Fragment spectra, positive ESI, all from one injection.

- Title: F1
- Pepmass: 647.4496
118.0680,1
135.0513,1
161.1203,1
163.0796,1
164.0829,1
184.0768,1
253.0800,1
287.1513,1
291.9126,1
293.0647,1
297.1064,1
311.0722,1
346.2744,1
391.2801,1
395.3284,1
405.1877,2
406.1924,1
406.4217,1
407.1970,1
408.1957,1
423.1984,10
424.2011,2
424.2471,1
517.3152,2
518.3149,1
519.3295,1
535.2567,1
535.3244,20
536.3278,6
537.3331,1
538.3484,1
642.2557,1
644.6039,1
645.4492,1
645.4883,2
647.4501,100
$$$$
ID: Best ion formula, uncertain: C36H64NaO8+. RT 667 s.
Peak assignments: 647.4501 C36H64NaO8+ precursor; 535.3244 C28H48NaO8+; 517.3152 C28H46NaO7+; 423.1984 C20H32NaO8+; 405.1877 C20H30NaO7+

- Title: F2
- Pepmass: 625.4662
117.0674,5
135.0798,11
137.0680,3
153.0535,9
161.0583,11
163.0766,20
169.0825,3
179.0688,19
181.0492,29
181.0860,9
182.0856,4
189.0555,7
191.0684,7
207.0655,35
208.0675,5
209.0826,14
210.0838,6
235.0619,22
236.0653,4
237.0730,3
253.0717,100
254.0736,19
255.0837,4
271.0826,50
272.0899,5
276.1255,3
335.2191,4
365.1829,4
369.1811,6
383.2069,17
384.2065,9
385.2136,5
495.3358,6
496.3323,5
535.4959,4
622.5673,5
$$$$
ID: Best ion formula, uncertain: C36H65O8+. RT 667 s.
Peak assignments: 495.3358 C28H47O7+; 383.2069 C20H31O7+; 271.0826 C12H15O7+; 253.0717 C12H13O6+; 235.0619 C12H11O5+; 209.0826 C11H13O4+; 207.0655 C11H11O4+; 189.0555 C11H9O3+; 181.0860 C10H13O3+; 181.0492 C9H9O4+; 163.0766 C10H11O2+; 135.0798 C9H11O+

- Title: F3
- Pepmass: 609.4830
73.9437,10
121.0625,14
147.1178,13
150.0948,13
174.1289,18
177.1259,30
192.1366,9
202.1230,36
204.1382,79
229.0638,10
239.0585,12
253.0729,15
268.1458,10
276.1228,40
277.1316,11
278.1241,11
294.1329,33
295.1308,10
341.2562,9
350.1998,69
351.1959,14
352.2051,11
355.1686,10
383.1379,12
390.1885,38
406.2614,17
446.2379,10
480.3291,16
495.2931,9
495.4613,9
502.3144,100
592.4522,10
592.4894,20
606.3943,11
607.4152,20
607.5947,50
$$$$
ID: Small ions: 174.1289 C12H16N+, 147.1178 C11H15+. No confident formula. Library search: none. RT 668 s.

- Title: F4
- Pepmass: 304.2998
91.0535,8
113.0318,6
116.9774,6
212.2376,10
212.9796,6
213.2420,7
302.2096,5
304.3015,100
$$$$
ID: Composition C21H38N+; not identified further. RT 672 s.

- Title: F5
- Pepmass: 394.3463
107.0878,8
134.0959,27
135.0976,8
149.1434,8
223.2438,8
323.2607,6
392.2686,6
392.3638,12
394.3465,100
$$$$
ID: [M+H]+ of C28H43N, probably DODPA, CC(C)(C)CC(C)(C)c1ccc(Nc2ccc(C(C)(C)CC(C)(C)C)cc2)cc1. RT 675 s.

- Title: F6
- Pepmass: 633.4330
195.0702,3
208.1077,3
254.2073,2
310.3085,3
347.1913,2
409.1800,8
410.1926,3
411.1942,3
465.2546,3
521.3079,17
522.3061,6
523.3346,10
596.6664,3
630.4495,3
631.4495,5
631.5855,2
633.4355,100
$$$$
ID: Best ion formula, uncertain: C35H62NaO8+. A better scan would help confirm this. RT 680 s.

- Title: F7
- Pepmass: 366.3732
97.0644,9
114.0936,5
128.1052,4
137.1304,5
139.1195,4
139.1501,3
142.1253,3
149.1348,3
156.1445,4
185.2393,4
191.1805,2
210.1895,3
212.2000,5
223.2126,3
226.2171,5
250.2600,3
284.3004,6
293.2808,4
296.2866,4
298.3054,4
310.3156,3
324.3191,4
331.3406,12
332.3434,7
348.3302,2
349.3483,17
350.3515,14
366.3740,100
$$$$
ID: Likely the lipid FA 24:1 amide (C24H47NO, [M+H]+). RT 682 s.

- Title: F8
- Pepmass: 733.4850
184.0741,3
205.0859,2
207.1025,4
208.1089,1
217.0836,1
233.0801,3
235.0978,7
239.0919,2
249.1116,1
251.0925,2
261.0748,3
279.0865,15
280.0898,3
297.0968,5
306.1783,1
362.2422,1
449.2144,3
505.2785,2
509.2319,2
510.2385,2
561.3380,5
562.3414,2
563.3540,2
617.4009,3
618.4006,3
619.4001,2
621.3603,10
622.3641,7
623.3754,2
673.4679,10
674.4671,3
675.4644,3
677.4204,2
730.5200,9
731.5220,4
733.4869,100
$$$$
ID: Mass differences fit C4H8 to 677.4204, C2H4O2 to 673.4679. No confident formula. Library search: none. RT 683 s.

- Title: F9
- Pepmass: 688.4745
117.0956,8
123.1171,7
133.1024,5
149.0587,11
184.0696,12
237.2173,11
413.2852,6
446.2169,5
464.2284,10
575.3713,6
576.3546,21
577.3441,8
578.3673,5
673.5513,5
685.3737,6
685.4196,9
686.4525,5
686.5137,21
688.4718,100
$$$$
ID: Small ions: 133.1024 C10H13+, 123.1171 C9H15+. No confident formula. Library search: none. RT 685 s.

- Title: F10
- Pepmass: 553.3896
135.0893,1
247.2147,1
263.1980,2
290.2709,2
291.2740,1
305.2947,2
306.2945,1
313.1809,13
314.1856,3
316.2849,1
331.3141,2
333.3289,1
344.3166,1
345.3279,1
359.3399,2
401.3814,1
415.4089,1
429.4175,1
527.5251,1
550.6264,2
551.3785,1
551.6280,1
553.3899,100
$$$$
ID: [M+Na]+ of C30H58O5S; probably CCCCCCCCCCCCOC(=O)CCSCCC(=O)OCCCCCCC(O)CCCCC or a near isomer. This ion alone may not settle the call. RT 687 s.
Peak assignments: 553.3899 C30H58NaO5S+ precursor; 313.1809 C15H30NaO3S+; 263.1980 C15H28NaO2+

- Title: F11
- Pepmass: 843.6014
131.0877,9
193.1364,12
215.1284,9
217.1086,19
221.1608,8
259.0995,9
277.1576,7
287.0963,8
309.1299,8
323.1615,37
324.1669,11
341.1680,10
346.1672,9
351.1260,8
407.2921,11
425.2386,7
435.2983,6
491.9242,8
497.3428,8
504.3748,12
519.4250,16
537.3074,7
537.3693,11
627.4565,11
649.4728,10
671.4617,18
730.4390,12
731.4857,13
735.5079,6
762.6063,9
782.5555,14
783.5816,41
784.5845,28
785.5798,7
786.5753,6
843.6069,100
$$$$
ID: Mass differences fit C2H4O2 to 783.5816. No confident formula. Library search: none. RT 692 s.

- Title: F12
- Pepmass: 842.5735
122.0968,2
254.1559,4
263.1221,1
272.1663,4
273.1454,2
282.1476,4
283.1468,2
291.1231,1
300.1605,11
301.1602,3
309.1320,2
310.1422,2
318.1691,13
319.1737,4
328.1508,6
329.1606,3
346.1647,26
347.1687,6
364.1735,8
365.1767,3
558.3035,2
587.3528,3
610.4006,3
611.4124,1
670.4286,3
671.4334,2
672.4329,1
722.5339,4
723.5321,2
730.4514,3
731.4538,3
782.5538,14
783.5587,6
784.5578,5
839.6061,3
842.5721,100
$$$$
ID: Mass differences fit C2H4O2 to 782.5538. Small ions: 122.0968 C8H12N+. No confident formula. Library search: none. RT 700 s.

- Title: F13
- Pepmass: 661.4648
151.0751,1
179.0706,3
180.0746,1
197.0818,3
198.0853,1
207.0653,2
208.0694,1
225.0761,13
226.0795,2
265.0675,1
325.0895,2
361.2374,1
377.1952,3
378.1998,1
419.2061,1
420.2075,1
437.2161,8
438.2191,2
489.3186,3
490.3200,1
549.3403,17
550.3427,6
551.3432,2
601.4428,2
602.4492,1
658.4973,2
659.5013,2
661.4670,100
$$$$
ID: Best ion formula, uncertain: C37H66NaO8+. RT 703 s.
Peak assignments: 661.4670 C37H66NaO8+ precursor; 601.4428 C35H62NaO6+ (C2H4O2 lost); 549.3403 C29H50NaO8+; 489.3186 C27H46NaO6+; 437.2161 C21H34NaO8+; 419.2061 C21H32NaO7+; 377.1952 C19H30NaO6+; 325.0895 C13H18NaO8+; 225.0761 C11H13O5+; 207.0653 C11H11O4+; 197.0818 C10H13O4+; 179.0706 C10H11O3+; 151.0751 C9H11O2+

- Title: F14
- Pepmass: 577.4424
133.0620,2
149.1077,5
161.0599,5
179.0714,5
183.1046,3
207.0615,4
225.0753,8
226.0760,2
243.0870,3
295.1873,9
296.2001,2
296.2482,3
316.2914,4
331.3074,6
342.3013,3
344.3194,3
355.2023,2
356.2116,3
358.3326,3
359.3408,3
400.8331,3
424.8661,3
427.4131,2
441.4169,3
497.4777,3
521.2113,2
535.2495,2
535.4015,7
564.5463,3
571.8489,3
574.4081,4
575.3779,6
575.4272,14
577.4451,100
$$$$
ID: Best ion formula, uncertain: C35H61O6+. A better scan would help confirm this. RT 704 s.

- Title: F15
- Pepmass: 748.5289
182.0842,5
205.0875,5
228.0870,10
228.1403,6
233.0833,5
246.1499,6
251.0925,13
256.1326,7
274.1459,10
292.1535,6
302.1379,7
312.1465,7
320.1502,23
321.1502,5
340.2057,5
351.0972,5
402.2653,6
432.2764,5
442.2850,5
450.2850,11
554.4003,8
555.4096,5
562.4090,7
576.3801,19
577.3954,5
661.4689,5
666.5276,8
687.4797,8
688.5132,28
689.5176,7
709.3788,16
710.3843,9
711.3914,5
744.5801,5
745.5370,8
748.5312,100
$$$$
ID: Mass differences fit C2H4O2 to 688.5132. Formula candidates: C43H75NO7P+ (score 0.31, explains 85%). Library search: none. RT 708 s.

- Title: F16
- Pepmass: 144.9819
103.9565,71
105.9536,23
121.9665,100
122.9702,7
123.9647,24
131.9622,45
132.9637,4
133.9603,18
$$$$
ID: Likely inorganic or metal-containing ion. RT 711 s.

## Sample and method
Sample origin: Tunicata
MS platform: Bruker Maxis qTOF
Preparation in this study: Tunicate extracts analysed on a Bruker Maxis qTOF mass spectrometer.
Setting: South Africa marine collection
Method: Bruker Maxis qTOF
Material: tunicate extract
Data set: South African Tunicate Collection
